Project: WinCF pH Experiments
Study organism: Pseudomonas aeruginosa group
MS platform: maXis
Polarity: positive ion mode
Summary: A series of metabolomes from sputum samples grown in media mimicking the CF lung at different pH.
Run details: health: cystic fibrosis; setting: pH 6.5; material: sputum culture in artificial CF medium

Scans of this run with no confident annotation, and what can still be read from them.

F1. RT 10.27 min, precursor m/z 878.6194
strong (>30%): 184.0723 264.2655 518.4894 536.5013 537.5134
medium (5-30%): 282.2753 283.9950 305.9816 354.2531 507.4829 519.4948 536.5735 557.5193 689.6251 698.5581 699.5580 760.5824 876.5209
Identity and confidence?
Losses from the precursor: C6H12O6 to 698.5581. No formula scored well. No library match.

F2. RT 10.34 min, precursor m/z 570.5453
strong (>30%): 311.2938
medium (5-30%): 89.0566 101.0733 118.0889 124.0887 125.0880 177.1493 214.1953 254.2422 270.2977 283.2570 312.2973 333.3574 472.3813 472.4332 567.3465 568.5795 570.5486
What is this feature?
Ion formula probably C35H72NO4+.

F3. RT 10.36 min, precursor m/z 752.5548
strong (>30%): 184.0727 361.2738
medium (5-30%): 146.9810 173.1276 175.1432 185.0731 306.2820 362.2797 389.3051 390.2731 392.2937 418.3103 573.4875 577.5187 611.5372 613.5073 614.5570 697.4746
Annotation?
Ion formula probably C43H79NO7P+. A better scan would help confirm this.
Peaks: 184.0727 C5H15NO4P+; 361.2738 C23H37O3+; 389.3051 C25H41O3+; 418.3103 C22H45NO4P+; 573.4875 C37H65O4+ (loss of C6H14NO3P); 577.5187 C37H69O4+ (loss of C6H10NO3P); 611.5372 C41H71O3+ (loss of C2H8NO4P)

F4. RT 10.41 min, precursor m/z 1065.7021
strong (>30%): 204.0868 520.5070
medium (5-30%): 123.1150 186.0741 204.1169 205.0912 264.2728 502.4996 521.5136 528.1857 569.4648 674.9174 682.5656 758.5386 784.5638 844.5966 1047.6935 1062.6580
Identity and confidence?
Ion formula probably C54H101N2O18+. Much of the strong signal is not assigned to this ion.

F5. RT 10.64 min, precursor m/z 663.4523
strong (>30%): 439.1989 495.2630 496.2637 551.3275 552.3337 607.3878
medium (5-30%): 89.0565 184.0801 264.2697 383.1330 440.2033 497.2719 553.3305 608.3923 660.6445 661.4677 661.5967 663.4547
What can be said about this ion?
Likely Tris(2,4-di-tert-butylphenyl)phosphate, CC(C)(C)c1ccc(OP(=O)(Oc2ccc(C(C)(C)C)cc2C(C)(C)C)Oc2ccc(C(C)(C)C)cc2C(C)(C)C)c(C(C)(C)C)c1 (C42H63O4P, [M+H]+). Class: Organic phosphoric acids and derivatives.
Peaks: 495.2630 C30H40O4P+ (loss of C12H24); 551.3275 C34H48O4P+ (loss of C8H16); 607.3878 C38H56O4P+ (loss of C4H8); 663.4547 C42H64O4P+ precursor
Structure candidates for C42H63O4P [M+H]+, most likely first: Tris(2,4-di-tert-butylphenyl)phosphate, CC(C)(C)c1ccc(OP(=O)(Oc2ccc(C(C)(C)C)cc2C(C)(C)C)Oc2ccc(C(C)(C)C)cc2C(C)(C)C)c(C(C)(C)C)c1, p=0.80; other, p=0.20

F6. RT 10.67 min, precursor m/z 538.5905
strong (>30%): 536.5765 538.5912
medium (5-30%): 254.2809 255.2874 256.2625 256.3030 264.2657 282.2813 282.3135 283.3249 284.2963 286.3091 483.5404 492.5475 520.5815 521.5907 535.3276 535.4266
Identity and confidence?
Ion formula probably C36H76NO+. A better scan would help confirm this.

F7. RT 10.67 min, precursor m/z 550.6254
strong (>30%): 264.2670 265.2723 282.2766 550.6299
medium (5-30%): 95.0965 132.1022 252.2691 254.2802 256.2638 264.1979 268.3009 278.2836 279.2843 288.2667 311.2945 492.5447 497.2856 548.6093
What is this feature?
Ion formula probably C38H80N+. A better scan would help confirm this.

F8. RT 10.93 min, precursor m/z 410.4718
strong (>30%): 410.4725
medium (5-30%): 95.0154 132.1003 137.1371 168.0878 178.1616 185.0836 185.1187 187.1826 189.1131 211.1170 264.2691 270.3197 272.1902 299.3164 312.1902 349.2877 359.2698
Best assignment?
Ion formula probably C28H60N+. Much of the strong signal is not assigned to this ion.

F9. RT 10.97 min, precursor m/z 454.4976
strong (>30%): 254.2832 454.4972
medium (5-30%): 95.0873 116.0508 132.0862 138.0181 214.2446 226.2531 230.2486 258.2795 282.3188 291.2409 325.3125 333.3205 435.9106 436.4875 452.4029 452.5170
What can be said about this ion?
Ion formula probably C30H64NO+.

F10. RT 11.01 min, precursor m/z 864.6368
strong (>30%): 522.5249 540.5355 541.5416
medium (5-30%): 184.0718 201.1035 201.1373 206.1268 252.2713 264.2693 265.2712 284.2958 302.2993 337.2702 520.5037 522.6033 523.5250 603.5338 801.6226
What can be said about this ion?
A weak lead: Hex2Cer 34:0;O2, C46H89NO13, [M+H]+.

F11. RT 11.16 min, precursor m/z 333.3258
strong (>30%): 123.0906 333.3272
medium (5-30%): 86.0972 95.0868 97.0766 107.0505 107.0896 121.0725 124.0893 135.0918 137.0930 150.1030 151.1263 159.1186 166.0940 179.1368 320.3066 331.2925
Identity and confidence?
Ion formula probably C22H41N2+. Much of the strong signal is not assigned to this ion.

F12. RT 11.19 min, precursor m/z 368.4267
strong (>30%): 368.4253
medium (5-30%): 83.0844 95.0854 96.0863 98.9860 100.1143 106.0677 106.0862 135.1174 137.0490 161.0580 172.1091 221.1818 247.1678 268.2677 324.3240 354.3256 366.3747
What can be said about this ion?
Ion formula probably C25H54N+. A better scan would help confirm this.

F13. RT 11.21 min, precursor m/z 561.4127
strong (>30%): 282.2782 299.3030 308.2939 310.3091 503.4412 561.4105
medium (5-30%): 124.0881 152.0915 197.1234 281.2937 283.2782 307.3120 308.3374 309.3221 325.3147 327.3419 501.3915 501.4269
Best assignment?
Losses from the precursor: C2H4O2 to 501.3915. No formula scored well. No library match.

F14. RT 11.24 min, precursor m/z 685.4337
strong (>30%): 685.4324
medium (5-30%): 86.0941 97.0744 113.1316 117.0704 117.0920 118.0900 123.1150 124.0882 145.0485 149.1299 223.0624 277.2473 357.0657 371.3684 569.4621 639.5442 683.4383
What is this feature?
Ion formula probably C42H63NaO4P+. This ion alone may not settle the call.

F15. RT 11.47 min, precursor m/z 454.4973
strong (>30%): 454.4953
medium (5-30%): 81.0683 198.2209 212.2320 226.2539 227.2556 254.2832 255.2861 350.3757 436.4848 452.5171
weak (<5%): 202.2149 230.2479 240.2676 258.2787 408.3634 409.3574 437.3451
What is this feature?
Ion formula probably C30H64NO+.

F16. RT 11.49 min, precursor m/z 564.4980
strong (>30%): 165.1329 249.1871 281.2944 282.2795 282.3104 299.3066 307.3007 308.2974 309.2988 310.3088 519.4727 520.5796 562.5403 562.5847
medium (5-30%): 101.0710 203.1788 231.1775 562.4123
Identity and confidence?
Ion formula probably C35H66NO4+.

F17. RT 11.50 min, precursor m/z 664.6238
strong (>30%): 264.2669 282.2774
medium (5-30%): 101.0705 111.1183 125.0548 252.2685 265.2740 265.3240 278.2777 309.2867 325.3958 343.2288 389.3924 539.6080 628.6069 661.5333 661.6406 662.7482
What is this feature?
Probably Cer 42:2;O3, C42H81NO4, as [M+H]+.

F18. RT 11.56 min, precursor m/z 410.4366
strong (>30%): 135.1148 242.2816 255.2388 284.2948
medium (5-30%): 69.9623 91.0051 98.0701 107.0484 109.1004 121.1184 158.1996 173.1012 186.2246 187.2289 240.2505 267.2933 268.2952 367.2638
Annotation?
Ion formula probably C27H56NO+.

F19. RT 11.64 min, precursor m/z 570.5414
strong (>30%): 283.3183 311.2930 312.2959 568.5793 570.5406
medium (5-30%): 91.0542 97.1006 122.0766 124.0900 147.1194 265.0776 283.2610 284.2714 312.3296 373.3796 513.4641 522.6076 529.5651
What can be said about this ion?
Ion formula probably C35H72NO4+. A better scan would help confirm this. Much of the strong signal is not assigned to this ion.

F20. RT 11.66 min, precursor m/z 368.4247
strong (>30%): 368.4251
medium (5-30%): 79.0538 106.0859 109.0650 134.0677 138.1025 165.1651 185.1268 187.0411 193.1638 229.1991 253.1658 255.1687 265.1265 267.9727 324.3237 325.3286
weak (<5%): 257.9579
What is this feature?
Ion formula probably C25H54N+.

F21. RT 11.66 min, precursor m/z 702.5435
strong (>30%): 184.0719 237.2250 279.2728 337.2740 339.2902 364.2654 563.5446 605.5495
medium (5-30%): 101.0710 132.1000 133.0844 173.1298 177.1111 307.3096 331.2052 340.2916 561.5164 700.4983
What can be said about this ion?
Ion formula probably C39H77NO7P+.

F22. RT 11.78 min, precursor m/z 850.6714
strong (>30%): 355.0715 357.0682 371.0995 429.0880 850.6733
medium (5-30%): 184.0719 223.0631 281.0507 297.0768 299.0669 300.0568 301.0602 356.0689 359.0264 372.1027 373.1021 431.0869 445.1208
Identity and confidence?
Ion formula probably C48H93NNaO9+. This ion alone may not settle the call.

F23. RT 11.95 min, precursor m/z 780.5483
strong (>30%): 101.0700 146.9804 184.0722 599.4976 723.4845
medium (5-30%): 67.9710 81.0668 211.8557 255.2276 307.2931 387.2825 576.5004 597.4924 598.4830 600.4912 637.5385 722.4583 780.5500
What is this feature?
Ion formula probably C44H79NO8P+. A better scan would help confirm this.

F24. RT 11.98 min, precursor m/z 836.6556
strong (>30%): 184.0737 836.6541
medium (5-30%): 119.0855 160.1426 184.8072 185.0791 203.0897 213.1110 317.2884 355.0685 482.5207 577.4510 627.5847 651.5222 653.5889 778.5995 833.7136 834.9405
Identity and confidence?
Ion formula probably C49H91NO7P+. A better scan would help confirm this.
Peaks: 119.0855 C9H11+; 184.0737 C5H15NO4P+; 213.1110 C11H17O4+; 836.6541 C49H91NO7P+ precursor

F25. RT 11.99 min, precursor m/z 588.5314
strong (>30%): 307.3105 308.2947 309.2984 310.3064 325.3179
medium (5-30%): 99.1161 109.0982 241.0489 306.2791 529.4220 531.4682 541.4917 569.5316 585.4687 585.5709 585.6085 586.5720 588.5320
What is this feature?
Ion formula probably C36H71NNaO3+. This ion alone may not settle the call.
